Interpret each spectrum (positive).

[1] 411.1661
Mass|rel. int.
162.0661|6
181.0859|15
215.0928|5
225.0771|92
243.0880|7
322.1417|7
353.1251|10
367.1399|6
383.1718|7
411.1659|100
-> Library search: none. Tentative formulas, best first: C20H27O9+ (100% of fragment height); C21H23N4O5+ (100% of fragment height). Observed at 306 s.

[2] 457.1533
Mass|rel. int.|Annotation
181.0858|20|C10H13O3+
232.0966|4|C13H14NO3+
261.0807|8|
271.0649|71|
272.0675|10|
335.1499|12|
399.1122|12|C19H19N4O4S+ (C3H6O lost)
413.1283|9|C20H21N4O4S+ (C2H4O lost)
429.1584|16|C21H25N4O4S+ (CO lost)
457.1532|100|C22H25N4O5S+ precursor
-> C22H25N4O5S+; most likely C22H24N4O5S as [M+H]+. No structure assigned. Estimated probability 0.86. Observed at 348 s.

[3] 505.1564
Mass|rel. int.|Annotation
123.0661|21|
139.0209|7|C7H7OS+
167.0158|26|C8H7O2S+
171.0471|18|C8H11O2S+
215.0193|30|
230.1163|6|C14H16NO2+
261.0980|8|
275.1138|6|
291.1451|100|
505.1561|64|C23H29N4O5S2+ precursor
-> Ion formula probably C23H29N4O5S2+. Estimated probability 0.53. Observed at 364 s.

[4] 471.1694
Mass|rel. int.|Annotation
181.0858|37|C10H13O3+
208.0544|7|C9H10N3OS+
256.0404|5|
271.0649|100|
439.1440|3|
471.1699|51|C23H27N4O5S+ precursor
-> Ion formula probably C23H27N4O5S+. Estimated probability 0.69. Observed at 380 s.

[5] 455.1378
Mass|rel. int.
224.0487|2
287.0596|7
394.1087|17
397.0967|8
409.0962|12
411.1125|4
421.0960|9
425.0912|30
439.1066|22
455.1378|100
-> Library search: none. Tentative formulas, best first: C17H27O14+ (97% of fragment height); C21H27O9S+ (100% of fragment height). Precursor loses C2H6O to 409.0962. Observed at 384 s.

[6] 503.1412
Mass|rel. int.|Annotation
181.0859|29|C10H13O3+
254.0413|6|C10H12N3OS2+
291.1455|23|
302.0295|10|
317.0525|64|
381.1476|7|
413.1270|11|
427.1434|18|
475.1465|13|C22H27N4O4S2+ (CO lost)
503.1409|100|C23H27N4O5S2+ precursor
-> C23H27N4O5S2+; most likely C23H26N4O5S2 as [M+H]+. No structure assigned. Estimated probability 0.72. Observed at 392 s.

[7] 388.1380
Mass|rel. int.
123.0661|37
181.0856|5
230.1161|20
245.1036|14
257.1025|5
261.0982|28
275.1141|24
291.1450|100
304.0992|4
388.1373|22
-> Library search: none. Tentative formulas, best first: C20H22NO7+ (93% of fragment height). If C20H22NO7+: main product ions: 261.0982 C11H17O7+, 257.1025 C12H17O6+, 245.1036 C11H17O6+, 230.1161 C14H16NO2+, 181.0856 C10H13O3+, 123.0661 C4H11O4+. Observed at 392 s.

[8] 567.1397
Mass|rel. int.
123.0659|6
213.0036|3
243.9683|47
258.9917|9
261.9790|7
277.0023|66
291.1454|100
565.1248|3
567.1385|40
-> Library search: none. Tentative formulas, best first: C25H27O15+ (97% of fragment height). Observed at 403 s.

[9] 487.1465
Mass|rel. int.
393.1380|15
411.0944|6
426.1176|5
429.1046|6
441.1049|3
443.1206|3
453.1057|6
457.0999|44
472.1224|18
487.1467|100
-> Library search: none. Tentative formulas, best first: C21H27O13+ (97% of fragment height). Observed at 426 s.

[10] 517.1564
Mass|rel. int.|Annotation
181.0859|51|C10H13O3+
201.0782|2|
232.0970|9|C13H14NO3+
254.0419|10|
302.0291|16|
317.0527|100|
318.0554|15|
472.1221|2|
485.1318|4|C23H25N4O4S2+ (CH4O lost)
517.1567|79|C24H29N4O5S2+ precursor
-> C24H29N4O5S2+; most likely C24H28N4O5S2 as [M+H]+. No structure assigned. Estimated probability 0.70. Observed at 431 s.

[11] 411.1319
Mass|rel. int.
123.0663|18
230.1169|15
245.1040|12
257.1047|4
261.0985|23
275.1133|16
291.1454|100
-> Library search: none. Tentative formulas, best first: C19H23O10+ (100% of fragment height); C16H27O10S+ (100% of fragment height). Observed at 432 s.

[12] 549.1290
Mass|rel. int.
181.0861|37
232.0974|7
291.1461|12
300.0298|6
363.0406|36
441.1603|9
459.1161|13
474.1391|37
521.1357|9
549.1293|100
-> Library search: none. Tentative formulas, best first: C24H25N2O13+ (100% of fragment height). Precursor loses CO to 521.1357. Observed at 447 s.

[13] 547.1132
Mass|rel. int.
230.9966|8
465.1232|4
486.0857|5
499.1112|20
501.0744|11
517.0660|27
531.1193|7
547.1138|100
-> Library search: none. Tentative formulas, best first: C18H27O19+ (100% of fragment height). Precursor loses C2H6O to 501.0744, CH4S to 499.1112. Observed at 485 s.

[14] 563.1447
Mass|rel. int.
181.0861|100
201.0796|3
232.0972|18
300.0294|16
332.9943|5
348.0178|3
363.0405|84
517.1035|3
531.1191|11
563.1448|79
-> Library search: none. Tentative formulas, best first: C23H33O12P2+ (100% of fragment height). Precursor loses CH4O to 531.1191. Observed at 489 s.

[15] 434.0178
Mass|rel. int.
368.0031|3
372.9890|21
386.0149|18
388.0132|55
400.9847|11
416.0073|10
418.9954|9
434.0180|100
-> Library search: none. Tentative formulas, best first: C12H13NNaO15+ (100% of fragment height); C14H12NO15+ (100% of fragment height); C18H12NO10S+ (100% of fragment height). Precursor loses H2O to 416.0073, CH2O2 to 388.0132, CH4S to 386.0149. Observed at 525 s.

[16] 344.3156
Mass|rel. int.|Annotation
70.0650|3|C4H8N+
88.0752|17|C4H10NO+
326.3073|26|C20H40NO2+ (H2O lost)
344.3167|100|C20H42NO3+ precursor
-> C20H42NO3+; most likely C20H41NO3 as [M+H]+. No structure assigned. Estimated probability 0.77. Observed at 528 s.

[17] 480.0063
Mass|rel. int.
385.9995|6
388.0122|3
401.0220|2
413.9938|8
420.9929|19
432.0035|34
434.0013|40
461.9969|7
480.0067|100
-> Reads as metal adduct ion. Estimated probability 0.61. Observed at 603 s.

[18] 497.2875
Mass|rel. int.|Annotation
83.0853|5|C6H11+
98.9840|15|H4O4P+
155.0114|11|
325.2740|100|C20H37O3+
-> Ion formula probably C23H46O9P+. Class: Glycerophospholipids. Estimated probability 0.68. Observed at 693 s.

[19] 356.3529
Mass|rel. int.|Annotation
70.0650|4|C4H8N+
88.0754|13|C4H10NO+
106.0866|17|C4H12NO2+
356.3522|100|C22H46NO2+ precursor
-> The ion is C22H46NO2+. A better scan would help confirm this. Estimated probability 0.95. Observed at 745 s.
Chance of each structure: n-oleyldiethanolamine, CCCCCCCCC=CCCCCCCCCN(CCO)CCO as [M+H]+, p=0.37; 16-cyclohexylhexadecanoic acid, O=C(O)CCCCCCCCCCCCCCCC1CCCCC1 as [M+NH4]+, p=0.17; none of these, p=0.46

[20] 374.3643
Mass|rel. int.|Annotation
88.0754|32|C4H10NO+
326.3425|43|C21H44NO+ (CH4O2 lost)
374.3634|100|C22H48NO3+ precursor
-> Tentatively N,N-bis(2-hydroxyethyl)octadecan-1-amine oxide, CCCCCCCCCCCCCCCCCC[N+]([O-])(CCO)CCO or a related isomer (C22H47NO3, [M+H]+). A better scan would help confirm this. Estimated probability 0.52. Observed at 813 s.
Chance of each structure for C22H47NO3 [M+H]+: N,N-bis(2-hydroxyethyl)octadecan-1-amine oxide, CCCCCCCCCCCCCCCCCC[N+]([O-])(CCO)CCO, p=0.52; none of these, p=0.48

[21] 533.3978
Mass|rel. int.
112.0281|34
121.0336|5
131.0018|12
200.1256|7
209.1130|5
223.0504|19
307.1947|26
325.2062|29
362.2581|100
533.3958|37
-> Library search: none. Tentative formulas, best first: C28H57N2O5S+ (95% of fragment height). Observed at 853 s.

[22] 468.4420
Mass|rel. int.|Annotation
81.0696|5|C6H9+
85.0647|11|C5H9O+
95.0860|2|
102.0915|37|C5H12NO+
123.1174|5|C9H15+
311.2954|62|C20H39O2+
368.3527|35|C23H46NO2+
468.4408|100|C29H58NO3+ precursor
-> [M+H]+ of C29H57NO3; probably CCCCCCCCCCCCCCCCCC(=O)OCCN1C(C)(C)CC(O)CC1(C)C or a near isomer. Estimated probability 0.71. Observed at 900 s.
Chance of each structure for C29H57NO3 [M+H]+: CCCCCCCCCCCCCCCCCC(=O)OCCN1C(C)(C)CC(O)CC1(C)C, p=0.71; none of these, p=0.29

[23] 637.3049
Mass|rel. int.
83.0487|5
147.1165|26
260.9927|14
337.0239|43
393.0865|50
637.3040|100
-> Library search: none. Tentative formulas, best first: C33H49O10S+ (100% of fragment height). Observed at 1018 s.

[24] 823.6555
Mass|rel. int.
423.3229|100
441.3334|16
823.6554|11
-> Ion formula probably C54H88NaO4+. Estimated probability 0.81. Observed at 1023 s.

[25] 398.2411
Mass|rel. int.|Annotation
81.0692|28|
95.0852|44|C7H11+
107.0853|18|C8H11+
123.1160|11|
145.1013|12|C11H13+
159.1167|12|C12H15+
163.1121|11|C11H15O+
175.1121|27|C12H15O+
398.2415|100|C21H33N3NaO3+ precursor
-> Tentatively CC(C)(C)C(=O)Nc1cc(NC(=O)C(C)(C)C)cc(NC(=O)C(C)(C)C)c1 (C21H33N3O3, [M+Na]+). This ion alone may not settle the call. Estimated probability 0.51. Observed at 1026 s.

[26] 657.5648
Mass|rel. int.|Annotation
95.0844|16|C7H11+
121.1004|7|C9H13+
135.1158|5|C10H15+
339.2894|100|C21H39O3+
603.5322|64|C39H71O4+ (3 H2O lost)
621.5458|5|C39H73O5+ (2 H2O lost)
-> Ion formula probably C39H77O7+. Observed at 1140 s.

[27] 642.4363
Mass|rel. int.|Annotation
83.0498|3|
105.0693|100|C8H9+
129.0541|6|C6H9O3+
625.4083|24|C38H57O7+ (NH3 lost)
-> Ion formula probably C38H60NO7+. Estimated probability 0.63. Observed at 1141 s.
Chance of each structure for C38H56O7 [M+NH4]+: CCCCCCCCCCCCCCCC(=O)OCC(O)C1OC(c2ccc(C)cc2)OC2COC(c3ccc(C)cc3)OC21 (in silico), p=0.16; none of these, p=0.84

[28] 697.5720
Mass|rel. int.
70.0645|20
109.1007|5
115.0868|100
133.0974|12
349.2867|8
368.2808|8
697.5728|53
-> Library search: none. Tentative formulas, best first: C40H77N2O7+ (100% of fragment height). Fragments with one fitting formula: 115.0868 C5H11N2O+, 70.0645 C4H8N+. Possible markers: 70.0645 (proline immonium). Observed at 1359 s.

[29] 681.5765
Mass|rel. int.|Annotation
70.0643|18|C4H8N+
97.0753|3|
115.0863|100|C5H11N2O+
133.0972|8|C5H13N2O2+
159.0764|5|C6H11N2O3+
237.2204|4|
333.2918|4|C21H37N2O+
352.2854|15|C21H38NO3+
369.3108|5|
681.5764|47|C40H77N2O6+ precursor
-> Tentatively CCCCCCCCCCCCCC(CC(=O)NC(CCCN)C(=O)O)OC(=O)CC(O)CCCCCCCC1CC1CCCCCC or a related isomer (C40H76N2O6, [M+H]+). Class: Carboxylic acids and derivatives. Estimated probability 0.52. Observed at 1366 s.
Chance of each structure for C40H76N2O6 [M+H]+: CCCCCCCCCCCCCC(CC(=O)NC(CCCN)C(=O)O)OC(=O)C(O)CCCCCCCCC1CC1CCCCCC, p=0.30; CCCCCCCCCCCCCC(CC(=O)NC(CCCN)C(=O)O)OC(=O)CC(O)CCCCCCCC1CC1CCCCCC, p=0.30; none of these, p=0.40

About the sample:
Sample origin: Burkholderia cenocepacia
Instrument: impact II
This injection: extract: ethyl acetate liquid-liquid; dose: 30 uM; time: 48 h; medium: SCFM2; strain: J2315
Data set: Burkholderia trimethoprim SCFM2vsLB
MassIVE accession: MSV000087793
